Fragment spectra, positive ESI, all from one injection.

{"title": "S1", "selectedIonMz": 318.1905, "charge": "1+", "peaks": [[97.0754,20],[99.0438,24,"C5H7O2+"],[113.0596,100,"C6H9O2+"],[140.1434,69],[192.1438,10],[219.1227,14,"C10H19O5+"],[225.1130,11],[241.7309,10],[254.1975,12],[257.2299,15],[272.2083,33]]}
-> Ion formula C15H28NO6+; adduct and structure open. This scan alone may not settle the call. Retention 220 s.

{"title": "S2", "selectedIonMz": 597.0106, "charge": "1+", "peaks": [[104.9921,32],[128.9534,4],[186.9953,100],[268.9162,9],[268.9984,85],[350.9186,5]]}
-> Probably not a sample metabolite as such: salt cluster ion, C14H21O14Na8+. Retention 170 s.

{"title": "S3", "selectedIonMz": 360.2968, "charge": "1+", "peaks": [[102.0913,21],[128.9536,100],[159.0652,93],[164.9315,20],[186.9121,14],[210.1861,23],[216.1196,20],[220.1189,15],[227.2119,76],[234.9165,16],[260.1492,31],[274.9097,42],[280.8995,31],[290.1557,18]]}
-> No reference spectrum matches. Formula: undetermined. By mass alone: 159.0652 C7H11O4+, 102.0913 C5H12NO+. Retention 177 s.

{"title": "S4", "selectedIonMz": 485.3582, "charge": "1+", "peaks": [[102.0093,9],[184.1115,100,"C13H14N+"],[302.1750,49],[345.2268,3],[385.2608,35,"C24H35NO3+•"],[424.2573,4],[467.2940,4]]}
-> C26H49N2O6+; most likely C26H48N2O6 as [M+H]+. No structure assigned. This scan alone may not settle the call. Retention 205 s.
Candidates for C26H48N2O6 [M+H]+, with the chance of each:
44% CC1(C)CC(OC(=O)CCC(=O)OC2CC(C)(C)N(CCO)C(C)(C)C2)CC(C)(C)N1CCO
5% CCON1C(C)(C)CC(OC(=O)CCC(=O)OC2CC(C)(C)N(OCC)C(C)(C)C2)CC1(C)C
51% something else

{"title": "S5", "selectedIonMz": 316.2114, "charge": "1+", "peaks": [[102.0913,4,"C5H12NO+"],[123.1166,2,"C9H15+"],[159.0653,2,"C7H11O4+"],[176.0917,12,"C7H14NO4+"],[184.1694,2],[216.1230,42,"C10H18NO4+"],[254.2121,1],[257.1745,3,"C14H25O4+"],[260.1487,2],[316.2118,100,"precursor"]]}
-> [M+H]+ of C16H29NO5; best candidate, uncertain: COC(=O)CCC(=O)OCCN1C(C)(C)CC(O)CC1(C)C. Retention 195 s.
Candidates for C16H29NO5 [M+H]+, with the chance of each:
64% COC(=O)CCC(=O)OCCN1C(C)(C)CC(O)CC1(C)C
6% C=C(CC(=O)OC)OOCCN1C(C)(C)CC(O)CC1(C)C
3% COC(=O)CCC(=O)OCCN1C(C)(C)CCC(O)C1(C)C
27% something else

{"title": "S6", "selectedIonMz": 279.1588, "charge": "1+", "peaks": [[149.0233,100,"C8H5O3+"],[204.1356,4],[209.1283,5],[261.2223,4]]}
-> Tentatively Dibutyl phthalate, CCCCOC(=O)c1ccccc1C(=O)OCCCC or a related isomer (C16H22O4, [M+H]+). Class: Benzene and substituted derivatives. Retention 185 s.
Candidates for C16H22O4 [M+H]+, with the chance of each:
50% Dibutyl phthalate, CCCCOC(=O)c1ccccc1C(=O)OCCCC
7% Diisobutyl phthalate, CC(C)COC(=O)c1ccccc1C(=O)OCC(C)C
5% MEHP, CCCCC(CC)COC(=O)c1ccccc1C(=O)O
38% something else

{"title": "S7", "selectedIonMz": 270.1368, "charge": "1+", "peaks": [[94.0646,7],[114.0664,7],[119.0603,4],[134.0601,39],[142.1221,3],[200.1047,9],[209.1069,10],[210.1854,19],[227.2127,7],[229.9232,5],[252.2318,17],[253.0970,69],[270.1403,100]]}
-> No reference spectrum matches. Formula: undetermined. By mass alone: 119.0603 C7H7N2+, 94.0646 C6H8N+. Retention 182 s.

{"title": "S8", "selectedIonMz": 279.1587, "charge": "1+", "peaks": [[95.0853,4,"C7H11+"],[123.1163,3],[149.0233,100,"C8H5O3+"]]}
-> Tentatively Dibutyl phthalate, CCCCOC(=O)c1ccccc1C(=O)OCCCC or a related isomer (C16H22O4, [M+H]+). Class: Benzene and substituted derivatives. Retention 224 s.
Candidates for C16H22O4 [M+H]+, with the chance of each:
51% Dibutyl phthalate, CCCCOC(=O)c1ccccc1C(=O)OCCCC
7% Diisobutyl phthalate, CC(C)COC(=O)c1ccccc1C(=O)OCC(C)C
5% MEHP, CCCCC(CC)COC(=O)c1ccccc1C(=O)O
37% something else

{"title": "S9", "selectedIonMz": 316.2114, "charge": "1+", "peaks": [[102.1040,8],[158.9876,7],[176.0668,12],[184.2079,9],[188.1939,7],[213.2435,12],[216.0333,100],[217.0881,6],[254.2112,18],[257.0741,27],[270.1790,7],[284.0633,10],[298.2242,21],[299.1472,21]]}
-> Ion formula C16H30NO5+; adduct and structure open. This scan alone may not settle the call. Much of the strong signal is not assigned to this ion. Retention 196 s.

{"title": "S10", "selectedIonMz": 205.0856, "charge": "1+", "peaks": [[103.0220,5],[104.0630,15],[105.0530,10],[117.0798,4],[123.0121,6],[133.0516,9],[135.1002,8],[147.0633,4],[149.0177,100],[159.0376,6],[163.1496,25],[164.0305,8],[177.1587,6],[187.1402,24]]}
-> Ion formula probably C12H13O3+. This scan alone may not settle the call. Much of the strong signal is not assigned to this ion. Retention 222 s.

{"title": "S11", "selectedIonMz": 316.2114, "charge": "1+", "peaks": [[102.0912,12,"C5H12NO+"],[123.1168,4,"C9H15+"],[159.0653,2,"C7H11O4+"],[176.0917,10,"C7H14NO4+"],[184.1695,1],[216.1230,34,"C10H18NO4+"],[260.1494,2,"C12H22NO5+"],[316.2117,100,"precursor"]]}
-> [M+H]+ of C16H29NO5; best candidate, uncertain: COC(=O)CCC(=O)OCCN1C(C)(C)CC(O)CC1(C)C. Retention 184 s.
Candidates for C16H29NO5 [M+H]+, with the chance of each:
64% COC(=O)CCC(=O)OCCN1C(C)(C)CC(O)CC1(C)C
6% C=C(CC(=O)OC)OOCCN1C(C)(C)CC(O)CC1(C)C
3% COC(=O)CCC(=O)OCCN1C(C)(C)CCC(O)C1(C)C
27% something else

{"title": "S12", "selectedIonMz": 279.1588, "charge": "1+", "peaks": [[109.1012,4],[149.0232,100,"C8H5O3+"],[260.8602,5]]}
-> C16H23O4+; most likely C16H22O4 as [M+H]+. No structure assigned. Class: Benzene and substituted derivatives. Retention 194 s.
Candidates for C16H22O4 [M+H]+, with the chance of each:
14% Dibutyl phthalate, CCCCOC(=O)c1ccccc1C(=O)OCCCC
6% Diisobutyl phthalate, CC(C)COC(=O)c1ccccc1C(=O)OCC(C)C
4% Octyl hydrogen phthalate, CCCCCCCCOC(=O)c1ccccc1C(=O)O
76% something else

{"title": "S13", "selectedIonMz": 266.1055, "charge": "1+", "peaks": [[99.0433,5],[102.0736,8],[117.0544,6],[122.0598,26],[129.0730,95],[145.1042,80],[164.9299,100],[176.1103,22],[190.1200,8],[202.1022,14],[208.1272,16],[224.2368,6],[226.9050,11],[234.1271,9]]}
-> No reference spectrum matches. Formula: undetermined. By mass alone: 122.0598 C7H8NO+, 117.0544 C5H9O3+. Retention 180 s.

{"title": "S14", "selectedIonMz": 279.1588, "charge": "1+", "peaks": [[149.0232,100,"C8H5O3+"],[251.1752,3],[260.8602,4]]}
-> C16H23O4+; most likely C16H22O4 as [M+H]+. No structure assigned. Class: Benzene and substituted derivatives. This scan alone may not settle the call. Retention 203 s.
Candidates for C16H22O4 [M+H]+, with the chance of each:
30% Dibutyl phthalate, CCCCOC(=O)c1ccccc1C(=O)OCCCC
7% Diisobutyl phthalate, CC(C)COC(=O)c1ccccc1C(=O)OCC(C)C
5% Octyl hydrogen phthalate, CCCCCCCCOC(=O)c1ccccc1C(=O)O
58% something else

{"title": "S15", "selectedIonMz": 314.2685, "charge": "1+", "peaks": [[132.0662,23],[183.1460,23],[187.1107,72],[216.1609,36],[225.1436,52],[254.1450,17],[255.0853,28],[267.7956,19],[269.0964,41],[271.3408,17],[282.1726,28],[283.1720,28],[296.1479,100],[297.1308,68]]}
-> Ion formula probably C18H36NO3+. Much of the strong signal is not assigned to this ion. Retention 199 s.

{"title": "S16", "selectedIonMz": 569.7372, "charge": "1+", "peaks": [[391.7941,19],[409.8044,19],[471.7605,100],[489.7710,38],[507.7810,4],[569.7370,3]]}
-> Likely inorganic or metal-containing ion. Retention 206 s.

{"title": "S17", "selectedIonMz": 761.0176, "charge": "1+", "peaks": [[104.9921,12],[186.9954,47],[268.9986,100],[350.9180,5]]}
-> Probably not a sample metabolite as such: salt cluster ion, C18H27O18Na10+. Retention 162 s.

{"title": "S18", "selectedIonMz": 555.3632, "charge": "1+", "peaks": [[123.1168,6,"C9H15+"],[140.1434,12,"C9H18N+"],[166.1591,10,"C11H20N+"],[202.1080,2],[216.1230,29,"C10H18NO4+"],[258.1694,2],[298.2009,55,"C16H28NO4+"],[341.2431,16,"C18H33N2O4+"],[416.2281,5,"C20H34NO8+"],[423.3211,25,"C24H43N2O4+"],[457.0727,2],[475.7508,5],[537.7086,2],[555.3637,100,"precursor"]]}
-> Ion formula probably C29H51N2O8+. This scan alone may not settle the call. Retention 217 s.

{"title": "S19", "selectedIonMz": 279.1588, "peaks": [[149.0233,100,"C8H5O3+"],[201.0465,5]]}
-> C16H23O4+; most likely C16H22O4 as [M+H]+. No structure assigned. Class: Benzene and substituted derivatives. This scan alone may not settle the call. Retention 214 s.
Candidates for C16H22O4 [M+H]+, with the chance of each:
30% Dibutyl phthalate, CCCCOC(=O)c1ccccc1C(=O)OCCCC
5% Octyl hydrogen phthalate, CCCCCCCCOC(=O)c1ccccc1C(=O)O
5% Diisobutyl phthalate, CC(C)COC(=O)c1ccccc1C(=O)OCC(C)C
3% Butyl isobutyl phthalate, CCCCOC(=O)c1ccccc1C(=O)OCC(C)C
57% something else

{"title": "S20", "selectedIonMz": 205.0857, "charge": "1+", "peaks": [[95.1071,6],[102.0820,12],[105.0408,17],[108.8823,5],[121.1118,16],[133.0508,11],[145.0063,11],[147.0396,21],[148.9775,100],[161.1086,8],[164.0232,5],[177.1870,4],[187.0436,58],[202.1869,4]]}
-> Ion formula probably C12H13O3+. This scan alone may not settle the call. Much of the strong signal is not assigned to this ion. Retention 211 s.

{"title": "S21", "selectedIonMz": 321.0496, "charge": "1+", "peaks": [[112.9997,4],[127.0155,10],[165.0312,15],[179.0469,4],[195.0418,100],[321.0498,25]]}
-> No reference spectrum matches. Formula candidates: C8H19O9P2+, score 0.69. Top candidate: [M+H]+ of C8H18O9P2. Under C8H19O9P2+: assigned ions: 195.0418 C6H12O5P+, 165.0312 C5H10O4P+, 127.0155 C2H8O4P+. Retention 161 s.

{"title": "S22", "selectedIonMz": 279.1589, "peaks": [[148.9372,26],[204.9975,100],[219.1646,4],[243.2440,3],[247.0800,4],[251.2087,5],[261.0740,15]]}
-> Ion formula probably C16H23O4+. This scan alone may not settle the call. Much of the strong signal is not assigned to this ion. Retention 176 s.

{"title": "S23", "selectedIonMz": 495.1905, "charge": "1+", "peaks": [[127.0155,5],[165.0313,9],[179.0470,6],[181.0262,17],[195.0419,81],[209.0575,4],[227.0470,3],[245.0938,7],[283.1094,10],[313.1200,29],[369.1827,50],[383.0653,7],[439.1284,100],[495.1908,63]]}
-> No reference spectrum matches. Formula candidates: C21H37O9P2+, score 0.52. Top candidate: [M+H]+ of C21H36O9P2. Under C21H37O9P2+: fragment formulas: 439.1284 C17H29O9P2+, 383.0653 C13H21O9P2+, 369.1827 C19H30O5P+, 313.1200 C15H22O5P+, 283.1094 C14H20O4P+, 245.0938 C11H18O4P+, 209.0575 C7H14O5P+, 195.0419 C6H12O5P+, 181.0262 C5H10O5P+, 179.0470 C6H12O4P+, 165.0313 C5H10O4P+, 127.0155 C2H8O4P+. Mass differences fit C4H8 to 439.1284. Retention 225 s.

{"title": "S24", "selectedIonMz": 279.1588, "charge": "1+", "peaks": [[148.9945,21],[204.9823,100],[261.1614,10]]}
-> Ion formula probably C16H23O4+. This scan alone may not settle the call. Much of the strong signal is not assigned to this ion. Retention 204 s.

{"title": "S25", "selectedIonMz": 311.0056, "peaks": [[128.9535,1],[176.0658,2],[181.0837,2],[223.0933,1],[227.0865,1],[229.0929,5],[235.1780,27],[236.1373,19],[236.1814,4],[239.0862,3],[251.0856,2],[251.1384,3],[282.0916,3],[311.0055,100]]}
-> Ion formula probably C7H14NaO8P2+. This ion alone may not settle the call. Retention 158 s.

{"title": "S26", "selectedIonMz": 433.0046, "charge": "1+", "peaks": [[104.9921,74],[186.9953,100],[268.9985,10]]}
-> Probably not a sample metabolite as such: salt cluster ion, C10H15O10Na6+. Retention 167 s.

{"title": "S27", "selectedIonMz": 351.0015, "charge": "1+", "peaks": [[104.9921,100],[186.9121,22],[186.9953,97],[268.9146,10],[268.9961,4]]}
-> Probably not a sample metabolite as such: salt cluster ion, C8H12O8Na5+. Retention 168 s.

{"title": "S28", "selectedIonMz": 279.1589, "peaks": [[120.9661,10],[122.0707,7],[123.0790,14],[149.0233,100,"C8H5O3+"],[164.1061,6],[197.0023,4],[204.1359,9],[234.1058,7],[251.1322,37],[251.1755,5],[261.2214,6]]}
-> C16H23O4+; most likely C16H22O4 as [M+H]+. No structure assigned. Class: Benzene and substituted derivatives. Retention 175 s.
Candidates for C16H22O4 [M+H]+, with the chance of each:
29% Dibutyl phthalate, CCCCOC(=O)c1ccccc1C(=O)OCCCC
71% something else

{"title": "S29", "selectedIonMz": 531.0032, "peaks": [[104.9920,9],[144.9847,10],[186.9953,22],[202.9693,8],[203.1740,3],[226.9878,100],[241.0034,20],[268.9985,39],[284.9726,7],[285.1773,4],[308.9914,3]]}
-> Likely inorganic or metal-containing ion. This scan alone may not settle the call. Retention 165 s.

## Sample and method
Organism or sample type: Homo sapiens
MS platform: LTQ Velos ETD
Method: lipidomics LC-MS/MS positive mode
Clinical group: undiagnosed disease patient or family member
Material: cerebrospinal fluid
Study: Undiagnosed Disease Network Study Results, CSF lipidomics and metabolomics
